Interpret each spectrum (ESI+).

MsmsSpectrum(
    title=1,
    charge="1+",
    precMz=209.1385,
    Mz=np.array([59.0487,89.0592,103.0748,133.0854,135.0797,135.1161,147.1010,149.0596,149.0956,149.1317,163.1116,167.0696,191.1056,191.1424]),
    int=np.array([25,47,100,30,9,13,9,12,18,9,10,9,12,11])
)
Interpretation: Tentatively COCCOCCOCCOCCO (C9H20O5, [M+H]+). Class: Organooxygen compounds. This scan alone may not settle the call. Estimated probability 0.56. Elutes at 0.8 min.
Possible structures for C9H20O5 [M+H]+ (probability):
  COCCOCCOCCOCCO, p=56%
  not listed, p=44%
Peaks:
  147.1010 = C7H15O3+ (loss of C2H6O2)
  133.0854 = C6H13O3+ (loss of C3H8O2)
  103.0748 = C5H11O2+
  89.0592 = C4H9O2+
  59.0487 = C3H7O+

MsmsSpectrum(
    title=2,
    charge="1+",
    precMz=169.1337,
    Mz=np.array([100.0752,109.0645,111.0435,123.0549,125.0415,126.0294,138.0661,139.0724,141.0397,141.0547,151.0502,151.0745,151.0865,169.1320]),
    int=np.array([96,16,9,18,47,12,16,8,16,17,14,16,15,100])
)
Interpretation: Tentative composition C9H17N2O+. Elutes at 0.8 min.

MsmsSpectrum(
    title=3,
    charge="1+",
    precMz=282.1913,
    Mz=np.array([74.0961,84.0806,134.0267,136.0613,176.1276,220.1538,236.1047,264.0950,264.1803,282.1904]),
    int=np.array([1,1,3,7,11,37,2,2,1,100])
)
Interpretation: Tentatively 2-[2-[bis[2-(2-hydroxyethoxy)ethyl]amino]ethoxy]ethanol, OCCOCCN(CCOCCO)CCOCCO (C12H27NO6, [M+H]+). Estimated probability 0.57. Elutes at 0.8 min.
Possible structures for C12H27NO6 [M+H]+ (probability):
  2-[2-[bis[2-(2-hydroxyethoxy)ethyl]amino]ethoxy]ethanol, OCCOCCN(CCOCCO)CCOCCO, p=57%
  1-[1-[bis[1-(1-hydroxyethoxy)ethyl]amino]ethoxy]ethanol, CC(O)OC(C)N(C(C)OC(C)O)C(C)OC(C)O, p=6%
  not listed, p=37%
Peaks:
  282.1904 = precursor
  220.1538 = C10H22NO4+ (loss of C2H6O2)
  176.1276 = C8H18NO3+

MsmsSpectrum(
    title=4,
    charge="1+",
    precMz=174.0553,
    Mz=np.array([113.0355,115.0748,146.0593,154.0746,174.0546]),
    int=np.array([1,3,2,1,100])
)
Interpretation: The ion is C10H8NO2+. This scan alone may not settle the call. Elutes at 1.0 min.

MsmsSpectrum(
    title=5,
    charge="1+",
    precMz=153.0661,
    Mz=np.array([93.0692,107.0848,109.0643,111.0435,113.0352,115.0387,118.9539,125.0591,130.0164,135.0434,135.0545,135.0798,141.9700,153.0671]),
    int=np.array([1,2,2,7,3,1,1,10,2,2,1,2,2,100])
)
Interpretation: Tentative formulas, best first: C7H9N2O2+ (score 0.55, explains 45%). Under C7H9N2O2+: assigned ions: 135.0545 C7H7N2O+, 111.0435 C6H7O2+. Elutes at 1.0 min.

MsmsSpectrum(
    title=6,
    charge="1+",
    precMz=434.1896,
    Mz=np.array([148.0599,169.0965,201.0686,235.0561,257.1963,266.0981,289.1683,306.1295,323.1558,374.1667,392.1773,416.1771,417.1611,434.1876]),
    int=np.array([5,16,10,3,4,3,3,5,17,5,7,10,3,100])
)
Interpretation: Likely formula C17H31N5O4S2 ([M+H]+, ion C17H32N5O4S2+). This scan alone may not settle the call. Estimated probability 0.81. Elutes at 1.0 min.
Peaks:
  434.1876 = precursor
  417.1611 = C17H29N4O4S2+ (loss of NH3)
  416.1771 = C17H30N5O3S2+ (loss of H2O)
  392.1773 = C15H30N5O3S2+ (loss of C2H2O)
  374.1667 = C15H28N5O2S2+ (loss of C2H4O2)
  323.1558 = C12H27N4O2S2+
  306.1295 = C12H24N3O2S2+
  289.1683 = C12H25N4O2S+
  266.0981 = C9H20N3O2S2+
  257.1963 = C12H25N4O2+
  169.0965 = C8H13N2O2+
  148.0599 = C5H10NO4+

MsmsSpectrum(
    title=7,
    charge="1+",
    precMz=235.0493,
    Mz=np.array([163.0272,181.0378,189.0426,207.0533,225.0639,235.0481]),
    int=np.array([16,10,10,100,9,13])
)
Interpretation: Likely metal adduct ion. Estimated probability 0.86. Elutes at 1.0 min.

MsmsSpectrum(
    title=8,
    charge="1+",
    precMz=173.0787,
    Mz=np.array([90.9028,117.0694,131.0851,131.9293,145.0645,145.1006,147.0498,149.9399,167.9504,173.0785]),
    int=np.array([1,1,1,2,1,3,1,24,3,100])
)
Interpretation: Tentative composition C6H14NaO4+. Elutes at 1.0 min.

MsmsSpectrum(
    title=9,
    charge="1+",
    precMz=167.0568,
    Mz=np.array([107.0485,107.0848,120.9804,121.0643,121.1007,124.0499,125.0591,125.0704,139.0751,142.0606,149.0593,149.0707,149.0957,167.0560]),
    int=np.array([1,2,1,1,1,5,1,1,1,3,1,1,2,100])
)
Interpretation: Likely formula C6H6N4O2 ([M+H]+, ion C6H7N4O2+). Elutes at 1.0 min.

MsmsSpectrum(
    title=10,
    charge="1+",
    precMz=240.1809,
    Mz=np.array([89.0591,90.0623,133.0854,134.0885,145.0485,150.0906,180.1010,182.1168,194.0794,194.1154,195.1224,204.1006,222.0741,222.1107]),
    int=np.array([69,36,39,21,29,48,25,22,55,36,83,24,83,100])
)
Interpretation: The ion is C10H26NO5+. This scan alone may not settle the call. Elutes at 1.1 min.

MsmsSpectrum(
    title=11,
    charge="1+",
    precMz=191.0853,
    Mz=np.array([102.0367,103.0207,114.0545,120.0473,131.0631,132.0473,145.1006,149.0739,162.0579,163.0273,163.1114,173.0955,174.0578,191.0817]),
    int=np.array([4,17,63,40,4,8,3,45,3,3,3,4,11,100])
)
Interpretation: Tentative formulas, best first: C7H15N2O2S+ (score 0.84, explains 73%). Top candidate: [M+H]+ of C7H14N2O2S. Under C7H15N2O2S+: fragments: 174.0578 C7H12NO2S+, 162.0579 C6H12NO2S+, 149.0739 C5H13N2OS+, 132.0473 C5H10NOS+, 131.0631 C5H11N2S+, 120.0473 C4H10NOS+, 114.0545 C5H8NO2+, 103.0207 C4H7OS+, 102.0367 C4H8NS+. Mass differences fit NH3 to 174.0578, C2H2O to 149.0739. Elutes at 1.1 min.

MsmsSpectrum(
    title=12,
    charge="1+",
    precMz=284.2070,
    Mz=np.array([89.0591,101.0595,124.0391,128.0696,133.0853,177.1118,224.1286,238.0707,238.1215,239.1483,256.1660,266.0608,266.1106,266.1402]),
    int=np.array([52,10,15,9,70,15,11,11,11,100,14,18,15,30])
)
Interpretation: Likely formula C12H26O6 ([M+NH4]+, ion C12H30NO6+). Class: Organooxygen compounds. This scan alone may not settle the call. Estimated probability 0.86. Elutes at 1.2 min.
Possible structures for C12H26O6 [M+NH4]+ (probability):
  3,6,9,12,15-Pentaoxaheptadecan-1-ol, CCOCCOCCOCCOCCOCCO, p=49%
  not listed, p=51%
Peaks:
  239.1483 = C10H23O6+ (loss of C2H7N)
  133.0853 = C6H13O3+
  101.0595 = C5H9O2+
  89.0591 = C4H9O2+

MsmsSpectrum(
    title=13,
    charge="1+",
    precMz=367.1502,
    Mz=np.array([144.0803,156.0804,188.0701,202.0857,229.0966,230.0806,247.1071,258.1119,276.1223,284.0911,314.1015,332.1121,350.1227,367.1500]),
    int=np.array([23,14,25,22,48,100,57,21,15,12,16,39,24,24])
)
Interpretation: [M+H]+ of C17H22N2O7; probably 1-beta-D-Glucopyranosyl-L-tryptophan, NC(Cc1cn(C2OC(CO)C(O)C(O)C2O)c2ccccc12)C(=O)O or a near isomer. Estimated probability 0.74. Elutes at 1.2 min.
Possible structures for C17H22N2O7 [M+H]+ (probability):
  Tryptophan 2-C-mannoside, NC(Cc1c(C2OC(CO)C(O)C(O)C2O)[nH]c2ccccc12)C(=O)O, p=30%
  O=C(O)C1Cc2c([nH]c3ccccc23)C(C(O)C(O)C(O)C(O)CO)N1, p=12%
  1-beta-D-Glucopyranosyl-L-tryptophan, NC(Cc1cn(C2OC(CO)C(O)C(O)C2O)c2ccccc12)C(=O)O, p=10%
  not listed, p=48%
Peaks:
  367.1500 = precursor
  350.1227 = C17H20NO7+ (loss of NH3)
  332.1121 = C17H18NO6+ (loss of H2O + NH3)
  314.1015 = C17H16NO5+ (loss of 2 H2O + NH3)
  284.0911 = C16H14NO4+ (loss of CH9NO3)
  276.1223 = C15H18NO4+ (loss of C2H5NO3)
  258.1119 = C15H16NO3+
  247.1071 = C13H15N2O3+
  230.0806 = C13H12NO3+
  229.0966 = C13H13N2O2+
  202.0857 = C12H12NO2+
  188.0701 = C11H10NO2+
  156.0804 = C11H10N+
  144.0803 = C10H10N+

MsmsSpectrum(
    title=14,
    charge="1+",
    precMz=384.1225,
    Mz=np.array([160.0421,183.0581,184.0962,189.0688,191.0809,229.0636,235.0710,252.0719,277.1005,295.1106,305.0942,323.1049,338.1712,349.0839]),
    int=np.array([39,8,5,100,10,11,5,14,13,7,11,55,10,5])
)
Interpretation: [M+H]+ of C16H21N3O6S; a weak lead is amoxicilloic acid, CC1(C)SC(C(NC(=O)C(N)c2ccc(O)cc2)C(=O)O)NC1C(=O)O or something close to it. Class: Carboxylic acids and derivatives. Estimated probability 0.51. Elutes at 1.2 min.
Possible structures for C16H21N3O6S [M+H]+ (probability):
  amoxicilloic acid, CC1(C)SC(C(NC(=O)C(N)c2ccc(O)cc2)C(=O)O)NC1C(=O)O, p=51%
  CC(C)(S)C(N=CC(NC(=O)C(N)c1ccc(O)cc1)C(=O)O)C(=O)O, p=5%
  not listed, p=44%
Peaks:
  349.0839 = C16H17N2O5S+ (loss of H2O + NH3)
  323.1049 = C15H19N2O4S+ (loss of CH3NO2)
  305.0942 = C15H17N2O3S+ (loss of CH5NO3)
  295.1106 = C14H19N2O3S+ (loss of C2H3NO3)
  235.0710 = C11H11N2O4+
  229.0636 = C9H13N2O3S+
  191.0809 = C10H11N2O2+
  184.0962 = C9H14NO3+
  183.0581 = C8H11N2OS+
  160.0421 = C6H10NO2S+

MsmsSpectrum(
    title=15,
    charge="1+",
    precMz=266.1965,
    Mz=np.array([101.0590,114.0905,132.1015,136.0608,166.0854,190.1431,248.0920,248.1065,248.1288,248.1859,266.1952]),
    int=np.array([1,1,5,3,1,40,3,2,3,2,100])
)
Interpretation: Tentative composition C12H28NO5+. The call may need more than this one scan. Estimated probability 0.59. Elutes at 1.2 min.
Peaks:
  266.1952 = precursor
  190.1431 = C9H20NO3+ (loss of C3H8O2)

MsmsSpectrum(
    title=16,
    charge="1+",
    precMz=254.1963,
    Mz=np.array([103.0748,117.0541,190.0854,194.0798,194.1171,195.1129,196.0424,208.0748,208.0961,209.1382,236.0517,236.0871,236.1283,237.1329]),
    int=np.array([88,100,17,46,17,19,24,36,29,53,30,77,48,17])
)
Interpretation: Tentative composition C11H28NO5+. This scan alone may not settle the call. Elutes at 1.3 min.

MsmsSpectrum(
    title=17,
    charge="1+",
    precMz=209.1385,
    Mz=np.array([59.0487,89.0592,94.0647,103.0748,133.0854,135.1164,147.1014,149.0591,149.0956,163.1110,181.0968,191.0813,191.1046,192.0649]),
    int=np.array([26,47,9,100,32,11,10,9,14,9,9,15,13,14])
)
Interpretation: Tentative formulas, best first: C9H21O5+ (score 0.66, explains 43%). Top candidate: [M+H]+ of C9H20O5. Under C9H21O5+: fragment formulas: 147.1014 C7H15O3+, 133.0854 C6H13O3+, 103.0748 C5H11O2+, 89.0592 C4H9O2+, 59.0487 C3H7O+. Elutes at 1.3 min.

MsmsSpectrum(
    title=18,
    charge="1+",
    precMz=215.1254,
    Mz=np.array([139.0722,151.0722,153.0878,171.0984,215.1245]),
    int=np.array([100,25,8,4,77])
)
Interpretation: [M+H]+ of C7H14N6O2; a weak lead is 2-N,4-N-bis(methoxymethyl)-1,3,5-triazine-2,4,6-triamine, COCNc1nc(N)nc(NCOC)n1 or something close to it. Estimated probability 0.51. Elutes at 1.3 min.
Possible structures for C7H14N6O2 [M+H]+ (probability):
  2-N,2-N-bis(methoxymethyl)-1,3,5-triazine-2,4,6-triamine, COCN(COC)c1nc(N)nc(N)n1, p=30%
  2-N,4-N-bis(methoxymethyl)-1,3,5-triazine-2,4,6-triamine, COCNc1nc(N)nc(NCOC)n1, p=30%
  not listed, p=40%

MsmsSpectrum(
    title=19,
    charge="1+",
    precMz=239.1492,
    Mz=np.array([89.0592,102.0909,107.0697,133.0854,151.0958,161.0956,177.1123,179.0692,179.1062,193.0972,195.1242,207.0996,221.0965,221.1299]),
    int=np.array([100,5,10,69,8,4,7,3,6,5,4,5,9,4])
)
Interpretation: Likely formula C10H22O6 ([M+H]+, ion C10H23O6+). This scan alone may not settle the call. Estimated probability 0.77. Elutes at 1.3 min.
Possible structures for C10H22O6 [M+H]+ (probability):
  pentaethylene glycol, OCCOCCOCCOCCOCCO, p=34%
  not listed, p=66%
Peaks:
  177.1123 = C8H17O4+ (loss of C2H6O2)
  151.0958 = C6H15O4+ (loss of C4H8O2)
  133.0854 = C6H13O3+
  107.0697 = C4H11O3+
  89.0592 = C4H9O2+

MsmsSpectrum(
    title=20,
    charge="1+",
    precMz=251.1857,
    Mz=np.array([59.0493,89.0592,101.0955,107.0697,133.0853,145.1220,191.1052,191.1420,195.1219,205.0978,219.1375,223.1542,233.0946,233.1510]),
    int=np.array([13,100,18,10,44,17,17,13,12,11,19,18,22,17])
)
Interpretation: [M+H]+ of C12H26O5; a weak lead is Tetraethyleneglycol monobutyl ether, CCCCOCCOCCOCCOCCO or something close to it. Class: Organooxygen compounds. Estimated probability 0.55. Elutes at 1.4 min.
Possible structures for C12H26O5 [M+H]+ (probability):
  Tetraethyleneglycol monobutyl ether, CCCCOCCOCCOCCOCCO, p=22%
  not listed, p=78%
Peaks:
  195.1219 = C8H19O5+ (loss of C4H8)
  145.1220 = C8H17O2+
  133.0853 = C6H13O3+
  107.0697 = C4H11O3+
  101.0955 = C6H13O+
  89.0592 = C4H9O2+
  59.0493 = C3H7O+

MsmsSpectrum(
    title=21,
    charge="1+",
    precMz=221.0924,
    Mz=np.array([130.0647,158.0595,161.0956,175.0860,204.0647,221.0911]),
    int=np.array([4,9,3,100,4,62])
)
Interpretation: Tentatively Oxindolylalanine, NC(CC1C(=O)Nc2ccccc21)C(=O)O (C11H12N2O3, [M+H]+). Estimated probability 0.62. Elutes at 1.4 min.
Possible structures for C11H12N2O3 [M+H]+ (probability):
  Oxindolylalanine, NC(CC1C(=O)Nc2ccccc21)C(=O)O, p=62%
  O=C(O)C1CC2c3ccccc3NOC2N1, p=4%
  2-(3-amino-2-oxo-3,4-dihydro-1H-quinolin-4-yl)acetic acid, NC1C(=O)Nc2ccccc2C1CC(=O)O, p=4%
  O=C(O)C1CC2(O)c3ccccc3NC2N1, p=3%
  not listed, p=27%
Peaks:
  221.0911 = precursor
  204.0647 = C11H10NO3+ (loss of NH3)
  175.0860 = C10H11N2O+ (loss of CH2O2)
  158.0595 = C10H8NO+ (loss of CH5NO2)

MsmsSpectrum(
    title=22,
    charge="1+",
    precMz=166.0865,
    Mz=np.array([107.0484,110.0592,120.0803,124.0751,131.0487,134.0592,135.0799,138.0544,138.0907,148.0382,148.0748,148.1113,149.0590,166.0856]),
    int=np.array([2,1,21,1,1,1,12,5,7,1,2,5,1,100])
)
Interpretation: The ion is C9H12NO2+. This scan alone may not settle the call. Estimated probability 0.92. Elutes at 1.4 min.
Peaks:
  166.0856 = precursor
  149.0590 = C9H9O2+ (loss of NH3)
  148.0748 = C9H10NO+ (loss of H2O)
  138.0907 = C8H12NO+ (loss of CO)
  138.0544 = C7H8NO2+ (loss of C2H4)
  134.0592 = C8H8NO+ (loss of CH4O)
  131.0487 = C9H7O+ (loss of H2O + NH3)
  124.0751 = C7H10NO+ (loss of C2H2O)
  120.0803 = C8H10N+ (loss of CH2O2)
  107.0484 = C7H7O+ (loss of C2H5NO)

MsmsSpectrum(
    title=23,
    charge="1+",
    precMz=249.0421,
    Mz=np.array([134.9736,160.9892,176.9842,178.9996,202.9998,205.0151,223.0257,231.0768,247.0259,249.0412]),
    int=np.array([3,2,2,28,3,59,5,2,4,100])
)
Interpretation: Probably not a sample metabolite as such: iron adduct ion, FeC8H17O5+. Estimated probability 0.78. Elutes at 1.6 min.

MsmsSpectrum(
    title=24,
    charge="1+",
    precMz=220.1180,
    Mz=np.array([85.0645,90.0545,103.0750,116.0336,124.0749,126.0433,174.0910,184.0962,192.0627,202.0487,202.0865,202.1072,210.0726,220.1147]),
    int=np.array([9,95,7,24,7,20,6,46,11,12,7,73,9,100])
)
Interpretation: Likely pantothenic acid, CC(C)(CO)C(O)C(=O)NCCC(=O)O (C9H17NO5, [M+H]+). Class: Organooxygen compounds. Estimated probability 0.88. Elutes at 1.6 min.
Possible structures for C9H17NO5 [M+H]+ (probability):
  pantothenic acid, CC(C)(CO)C(O)C(=O)NCCC(=O)O, p=88%
  not listed, p=12%
Peaks:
  220.1147 = precursor
  202.1072 = C9H16NO4+ (loss of H2O)
  184.0962 = C9H14NO3+ (loss of 2 H2O)
  124.0749 = C7H10NO+ (loss of C2H8O4)
  116.0336 = C4H6NO3+ (*C(=O)NCCC(=O)O)
  103.0750 = C5H11O2+ (*C(O)C(C)(C)CO)
  90.0545 = C3H8NO2+
  85.0645 = C5H9O+

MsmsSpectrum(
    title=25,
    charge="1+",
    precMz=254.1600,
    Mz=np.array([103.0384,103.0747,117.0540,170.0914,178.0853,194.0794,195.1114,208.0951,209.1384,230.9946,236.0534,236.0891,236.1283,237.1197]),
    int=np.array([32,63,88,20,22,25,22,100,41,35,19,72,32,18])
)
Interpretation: The ion is C10H24NO6+. This scan alone may not settle the call. Elutes at 1.6 min.

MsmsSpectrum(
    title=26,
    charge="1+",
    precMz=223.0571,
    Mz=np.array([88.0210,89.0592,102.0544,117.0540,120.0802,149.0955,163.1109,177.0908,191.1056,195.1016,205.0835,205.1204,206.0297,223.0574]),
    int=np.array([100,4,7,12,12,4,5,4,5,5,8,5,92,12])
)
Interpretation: Tentative formulas, best first: C7H15N2O2S2+ (score 0.85, explains 48%). Top candidate: [M+H]+ of C7H14N2O2S2. Under C7H15N2O2S2+: fragments: 206.0297 C7H12NO2S2+, 102.0544 C4H8NO2+, 88.0210 C3H6NS+. Mass differences fit NH3 to 206.0297. Elutes at 1.6 min.

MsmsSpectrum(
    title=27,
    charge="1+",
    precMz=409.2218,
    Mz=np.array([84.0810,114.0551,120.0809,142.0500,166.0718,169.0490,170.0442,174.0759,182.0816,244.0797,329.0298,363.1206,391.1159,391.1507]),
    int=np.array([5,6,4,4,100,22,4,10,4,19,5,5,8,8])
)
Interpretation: Low-mass fragments fit 169.0490 C8H9O4+, 166.0718 C6H8N5O+. Elutes at 1.8 min.

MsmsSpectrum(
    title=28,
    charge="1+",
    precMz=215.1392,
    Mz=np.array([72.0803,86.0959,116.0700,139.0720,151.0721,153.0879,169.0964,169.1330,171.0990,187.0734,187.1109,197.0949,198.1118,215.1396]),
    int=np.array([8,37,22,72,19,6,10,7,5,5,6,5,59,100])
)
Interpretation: Likely formula C10H18N2O3 ([M+H]+, ion C10H19N2O3+). Class: Carboxylic acids and derivatives. Estimated probability 0.84. Elutes at 1.8 min.
Peaks:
  215.1396 = precursor
  198.1118 = C10H16NO3+ (loss of NH3)
  169.1330 = C9H17N2O+ (loss of CH2O2)
  169.0964 = C8H13N2O2+ (loss of C2H6O)
  116.0700 = C5H10NO2+ (loss of C5H9NO)
  86.0959 = C5H12N+
  72.0803 = C4H10N+

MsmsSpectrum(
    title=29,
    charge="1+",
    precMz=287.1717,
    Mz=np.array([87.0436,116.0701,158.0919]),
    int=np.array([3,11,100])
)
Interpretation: Likely formula C12H22N4O4 ([M+H]+, ion C12H23N4O4+). Class: Carboxylic acids and derivatives. Estimated probability 0.76. Elutes at 1.9 min.
Peaks:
  158.0919 = C6H12N3O2+
  116.0701 = C5H10NO2+

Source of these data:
Source given for the study: environmental samples
MS platform: LTQ Orbitrap Elite
Study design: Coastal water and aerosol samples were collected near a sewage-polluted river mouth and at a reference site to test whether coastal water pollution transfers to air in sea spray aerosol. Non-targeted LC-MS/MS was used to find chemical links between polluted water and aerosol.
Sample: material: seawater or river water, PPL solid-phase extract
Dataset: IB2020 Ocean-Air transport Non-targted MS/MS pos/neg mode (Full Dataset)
